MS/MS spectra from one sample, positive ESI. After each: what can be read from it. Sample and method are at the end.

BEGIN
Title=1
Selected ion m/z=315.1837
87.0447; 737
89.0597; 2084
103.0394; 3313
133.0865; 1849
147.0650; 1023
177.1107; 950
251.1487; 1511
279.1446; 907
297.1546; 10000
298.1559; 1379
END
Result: Likely magnesium adduct ion: MgC15H31O3S+. Elutes at 135 s.

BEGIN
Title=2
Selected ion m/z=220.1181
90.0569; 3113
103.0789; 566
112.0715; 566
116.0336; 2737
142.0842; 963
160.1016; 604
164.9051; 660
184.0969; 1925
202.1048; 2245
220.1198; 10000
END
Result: Mass differences fit 2 H2O to 184.0969. Small ions: 116.0336 C4H6NO3+. No confident formula. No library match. Elutes at 61 s.

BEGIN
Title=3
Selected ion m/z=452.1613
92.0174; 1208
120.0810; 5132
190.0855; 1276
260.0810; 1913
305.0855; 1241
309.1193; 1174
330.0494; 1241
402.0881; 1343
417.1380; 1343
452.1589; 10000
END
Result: Small ions: 120.0810 C8H10N+. No confident formula. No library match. Elutes at 126 s.

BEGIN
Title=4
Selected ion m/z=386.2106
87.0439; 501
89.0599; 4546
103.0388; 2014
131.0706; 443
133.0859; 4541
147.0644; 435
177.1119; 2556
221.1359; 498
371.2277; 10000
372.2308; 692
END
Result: Likely magnesium adduct ion: MgC13H34N2O9+. A better scan would help confirm this. Elutes at 154 s.

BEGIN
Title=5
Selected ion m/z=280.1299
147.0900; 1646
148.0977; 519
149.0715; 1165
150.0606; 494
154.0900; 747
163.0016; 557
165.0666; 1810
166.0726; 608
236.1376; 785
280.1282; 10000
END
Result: Best ion formula, uncertain: C13H18N3O4+. A better scan would help confirm this. Elutes at 141 s.

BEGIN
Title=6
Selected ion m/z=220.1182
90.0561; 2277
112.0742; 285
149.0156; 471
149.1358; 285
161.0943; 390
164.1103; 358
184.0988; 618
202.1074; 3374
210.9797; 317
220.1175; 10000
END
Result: [M+H]+ of C9H17NO5; best candidate, uncertain: pantothenic acid, CC(C)(CO)C(O)C(=O)NCCC(=O)O. Elutes at 64 s.

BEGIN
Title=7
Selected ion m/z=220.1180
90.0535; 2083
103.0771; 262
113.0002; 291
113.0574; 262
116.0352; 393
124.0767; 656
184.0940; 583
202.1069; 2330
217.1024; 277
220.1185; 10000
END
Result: Composition C9H18NO5+; not identified further. A better scan would help confirm this. Elutes at 65 s.

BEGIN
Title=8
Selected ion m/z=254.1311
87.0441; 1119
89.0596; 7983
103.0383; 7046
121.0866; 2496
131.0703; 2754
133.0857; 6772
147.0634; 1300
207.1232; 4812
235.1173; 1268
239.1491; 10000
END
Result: No confident formula. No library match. Elutes at 119 s.

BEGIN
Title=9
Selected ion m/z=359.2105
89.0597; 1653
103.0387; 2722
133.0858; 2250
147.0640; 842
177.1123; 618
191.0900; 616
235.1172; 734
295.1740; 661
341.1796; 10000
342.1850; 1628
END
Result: Likely magnesium adduct ion: MgC17H35O4S+. Elutes at 145 s.

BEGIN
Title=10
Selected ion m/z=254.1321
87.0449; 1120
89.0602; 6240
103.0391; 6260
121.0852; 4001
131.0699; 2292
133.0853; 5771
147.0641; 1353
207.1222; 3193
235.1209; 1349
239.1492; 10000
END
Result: Small ions: 121.0852 C5H13O3+. No confident formula. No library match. Elutes at 120 s.

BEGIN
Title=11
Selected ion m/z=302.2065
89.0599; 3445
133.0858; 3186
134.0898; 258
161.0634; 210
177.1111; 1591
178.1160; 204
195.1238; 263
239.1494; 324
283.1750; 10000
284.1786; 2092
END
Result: Likely magnesium adduct ion: MgC16H31O2Na+. Elutes at 134 s.

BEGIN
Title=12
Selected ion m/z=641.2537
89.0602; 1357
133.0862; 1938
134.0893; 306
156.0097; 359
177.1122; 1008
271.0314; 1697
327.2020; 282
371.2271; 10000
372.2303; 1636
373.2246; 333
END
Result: Small ions: 133.0862 C6H13O3+, 89.0602 C4H9O2+. No confident formula. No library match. Elutes at 154 s.

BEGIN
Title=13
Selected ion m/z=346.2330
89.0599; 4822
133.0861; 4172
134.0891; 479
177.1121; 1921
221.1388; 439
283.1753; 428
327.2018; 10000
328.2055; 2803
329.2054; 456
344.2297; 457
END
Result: Small ions: 133.0861 C6H13O3+, 89.0599 C4H9O2+. No confident formula. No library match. Elutes at 144 s.

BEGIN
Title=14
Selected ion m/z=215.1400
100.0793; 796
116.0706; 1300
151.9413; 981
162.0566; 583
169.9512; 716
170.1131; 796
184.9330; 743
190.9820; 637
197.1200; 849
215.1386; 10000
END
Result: Composition C10H19N2O3+; not identified further. A better scan would help confirm this. Elutes at 35 s.

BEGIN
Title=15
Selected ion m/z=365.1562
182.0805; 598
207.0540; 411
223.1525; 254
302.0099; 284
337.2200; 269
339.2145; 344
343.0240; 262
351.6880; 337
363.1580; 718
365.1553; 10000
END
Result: No confident formula. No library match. Elutes at 142 s.

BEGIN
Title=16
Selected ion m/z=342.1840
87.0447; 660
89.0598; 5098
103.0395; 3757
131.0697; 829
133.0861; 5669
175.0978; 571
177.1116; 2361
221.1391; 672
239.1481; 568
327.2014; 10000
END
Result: Likely magnesium adduct ion: MgC18H28N3S+. Elutes at 146 s.

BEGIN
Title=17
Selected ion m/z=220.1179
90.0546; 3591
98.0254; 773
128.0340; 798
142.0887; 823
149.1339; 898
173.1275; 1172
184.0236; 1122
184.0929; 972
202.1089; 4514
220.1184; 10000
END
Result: Composition C9H18NO5+; not identified further. Elutes at 60 s.

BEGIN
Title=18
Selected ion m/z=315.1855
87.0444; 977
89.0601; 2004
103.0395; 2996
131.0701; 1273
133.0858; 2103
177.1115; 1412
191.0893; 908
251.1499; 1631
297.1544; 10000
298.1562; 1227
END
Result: Likely magnesium adduct ion: MgC15H31O3S+. Elutes at 133 s.

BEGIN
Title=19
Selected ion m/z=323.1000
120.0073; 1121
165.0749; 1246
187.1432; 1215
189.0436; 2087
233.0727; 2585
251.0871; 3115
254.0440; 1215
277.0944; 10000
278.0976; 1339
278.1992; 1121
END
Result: Best ion formula, uncertain: C11H20N2O7P+. Elutes at 122 s.

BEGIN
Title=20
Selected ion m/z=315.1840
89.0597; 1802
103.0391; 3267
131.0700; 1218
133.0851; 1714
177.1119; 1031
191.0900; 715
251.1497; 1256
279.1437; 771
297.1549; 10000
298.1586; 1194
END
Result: Likely magnesium adduct ion: MgC15H31O3S+. Elutes at 134 s.

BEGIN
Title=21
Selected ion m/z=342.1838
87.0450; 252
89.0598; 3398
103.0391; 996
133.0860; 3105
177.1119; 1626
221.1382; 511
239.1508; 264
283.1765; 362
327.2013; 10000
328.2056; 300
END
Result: Likely magnesium adduct ion: MgC18H28N3S+. Elutes at 144 s.

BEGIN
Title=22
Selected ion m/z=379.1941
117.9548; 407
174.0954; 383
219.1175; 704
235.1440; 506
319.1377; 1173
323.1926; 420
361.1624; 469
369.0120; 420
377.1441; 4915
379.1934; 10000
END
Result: Best ion formula, uncertain: C15H32NaO9+. This ion alone may not settle the call. Elutes at 149 s.

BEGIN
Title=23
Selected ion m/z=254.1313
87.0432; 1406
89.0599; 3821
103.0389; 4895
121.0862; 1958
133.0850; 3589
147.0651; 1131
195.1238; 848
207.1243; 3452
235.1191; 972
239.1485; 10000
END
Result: No confident formula. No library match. Elutes at 118 s.

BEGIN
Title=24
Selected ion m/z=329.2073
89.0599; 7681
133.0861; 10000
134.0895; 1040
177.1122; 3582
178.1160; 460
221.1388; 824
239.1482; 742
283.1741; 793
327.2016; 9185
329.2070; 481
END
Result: Small ions: 133.0861 C6H13O3+, 89.0599 C4H9O2+. No confident formula. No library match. Elutes at 143 s.

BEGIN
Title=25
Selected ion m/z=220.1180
90.0553; 3865 (C3H8NO2+)
95.0492; 297 (C6H7O+)
100.0390; 272 (C4H6NO2+)
103.0742; 255 (C5H11O2+ (piece *C(O)C(C)(C)CO))
116.0351; 408
124.0784; 501
184.0968; 1155 (C9H14NO3+)
197.0129; 289
202.1082; 1614 (C9H16NO4+)
220.1189; 10000 (C9H18NO5+ precursor)
END
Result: Likely pantothenic acid, CC(C)(CO)C(O)C(=O)NCCC(=O)O (C9H17NO5, [M+H]+). Class: Organooxygen compounds. A better scan would help confirm this. Elutes at 62 s.
Candidates for C9H17NO5 [M+H]+, with the chance of each: pantothenic acid, CC(C)(CO)C(O)C(=O)NCCC(=O)O (0.86); other (0.14)

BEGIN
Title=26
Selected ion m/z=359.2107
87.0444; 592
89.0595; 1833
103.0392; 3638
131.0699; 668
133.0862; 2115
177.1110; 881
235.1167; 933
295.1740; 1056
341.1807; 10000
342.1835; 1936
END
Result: Likely magnesium adduct ion: MgC17H35O4S+. Elutes at 146 s.

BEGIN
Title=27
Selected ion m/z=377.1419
97.0275; 78 (C5H5O2+)
186.0938; 72
217.0816; 85
302.1269; 94
319.1368; 1226
320.1407; 105
352.0399; 128
358.1830; 87
375.1633; 144
377.1408; 10000 (C14H26NaO10+ precursor)
END
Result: Best ion formula, uncertain: C14H26NaO10+. A better scan would help confirm this. Elutes at 147 s.

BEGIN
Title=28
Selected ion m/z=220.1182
90.0544; 930 (C3H8NO2+)
98.0192; 268
131.0735; 276
142.0852; 662 (C7H12NO2+)
160.0954; 260
166.0902; 268
169.0278; 284
184.0951; 985
202.1068; 3381 (C9H16NO4+)
220.1177; 10000
END
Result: Likely pantothenic acid, CC(C)(CO)C(O)C(=O)NCCC(=O)O (C9H17NO5, [M+H]+). Class: Organooxygen compounds. A better scan would help confirm this. Elutes at 66 s.
Candidates for C9H17NO5 [M+H]+, with the chance of each: pantothenic acid, CC(C)(CO)C(O)C(=O)NCCC(=O)O (0.87); other (0.13)

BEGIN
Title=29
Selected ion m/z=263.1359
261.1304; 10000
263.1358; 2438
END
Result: Best ion formula, uncertain: C12H20N2NaO3+. This ion alone may not settle the call. Elutes at 120 s.

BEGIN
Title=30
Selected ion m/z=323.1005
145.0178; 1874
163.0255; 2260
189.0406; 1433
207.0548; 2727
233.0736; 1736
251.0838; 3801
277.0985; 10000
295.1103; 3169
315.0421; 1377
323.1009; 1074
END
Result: Best ion formula, uncertain: C18H15N2O4+. A better scan would help confirm this. Elutes at 118 s.

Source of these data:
Organism or sample type: Homo sapiens
MS platform: maXis impact HD
Study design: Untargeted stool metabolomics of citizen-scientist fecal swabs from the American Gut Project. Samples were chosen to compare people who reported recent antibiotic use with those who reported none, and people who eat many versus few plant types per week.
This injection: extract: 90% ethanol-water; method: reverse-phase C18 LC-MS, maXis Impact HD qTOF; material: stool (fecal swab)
Title: American Gut Phase 1 - Metabolomics
Tags: human, stool, fecal, metabolome
